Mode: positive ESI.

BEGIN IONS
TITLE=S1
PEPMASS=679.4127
525.285 7
332.163 6
309.188 16
284.139 8
283.181 7
280.158 8
265.154 12
254.141 7
236.128 12
232.126 14
221.137 28
210.118 23
193.113 9
190.120 13
188.106 18
178.116 10
177.111 66
175.095 10 C8H15O4+
168.108 25
166.091 40
155.099 20
147.097 7
146.093 34
144.077 34
134.088 12
133.086 100
131.071 9
124.081 58
117.088 11
102.068 44
89.059 54 C4H9O2+ from *CCOCCO
88.050 7
87.045 14 C4H7O2+
80.057 10
73.066 25 C4H9O+
73.029 6 C3H5O2+
END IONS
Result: Likely HO-PEG15-OH, OCCOCCOCCOCCOCCOCCOCCOCCOCCOCCOCCOCCOCCOCCOCCO (C30H62O16, [M+H]+). Estimated probability 0.79. Retention 5.5 min.
Ranked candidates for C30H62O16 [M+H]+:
0.79 HO-PEG15-OH, OCCOCCOCCOCCOCCOCCOCCOCCOCCOCCOCCOCCOCCOCCOCCO
0.21 something else

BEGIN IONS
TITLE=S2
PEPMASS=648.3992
604.833 5
582.817 5
361.888 5
349.176 5 C23H25O3+
331.173 9 C16H27O7+
327.199 5
314.679 5
309.190 5 C14H29O7+
265.164 5 C12H25O6+
258.027 5 C9H8NO8+
254.137 9 C13H20NO4+
249.134 6 C11H21O6+
232.125 12
221.137 10
210.115 13
190.125 7
188.100 7
178.115 9
177.111 59
168.105 8
166.091 15
164.105 9 C10H14NO+
159.103 5 C8H15O3+
155.102 7
146.095 41
144.077 17
133.086 100
131.070 10
124.081 27
117.094 12
102.067 28
90.064 5
89.061 73 C4H9O2+
87.045 14 C4H7O2+
80.056 12
73.029 6 C3H5O2+
END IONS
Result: Ion formula probably C32H58NO12+. A better scan would help confirm this. Estimated probability 0.67. Retention 5.7 min.

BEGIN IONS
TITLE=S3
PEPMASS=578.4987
525.287 8
494.183 6
437.227 9
276.156 7
265.164 5 C12H25O6+
254.150 8
250.928 7
249.124 6
235.795 11
232.128 12
221.133 9
211.100 6
210.116 12
206.779 11
188.104 8
177.112 23
168.108 8
166.092 18
149.087 13
146.095 15
144.078 19
137.063 8
133.086 100
131.068 11
124.080 53
102.068 37
89.061 47
87.043 11 C4H7O2+
80.055 10
73.026 11
END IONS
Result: Ion formula probably C32H68NO7+. Estimated probability 0.54. Retention 5.8 min.

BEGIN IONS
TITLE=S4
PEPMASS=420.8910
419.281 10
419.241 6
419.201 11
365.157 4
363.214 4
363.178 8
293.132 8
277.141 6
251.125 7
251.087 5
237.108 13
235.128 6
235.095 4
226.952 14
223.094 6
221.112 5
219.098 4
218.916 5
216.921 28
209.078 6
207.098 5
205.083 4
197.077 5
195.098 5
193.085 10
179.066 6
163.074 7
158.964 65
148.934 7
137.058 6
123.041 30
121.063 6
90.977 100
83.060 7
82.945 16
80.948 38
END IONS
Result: Reads as inorganic or metal-containing ion. Estimated probability 0.80. Retention 11.3 min.

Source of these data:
Organism or sample type: Homo sapiens
MS platform: maXis
Sample: clinical group: Crohn's disease; material: feces
Study: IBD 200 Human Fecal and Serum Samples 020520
Keywords: human, fecal, IBD
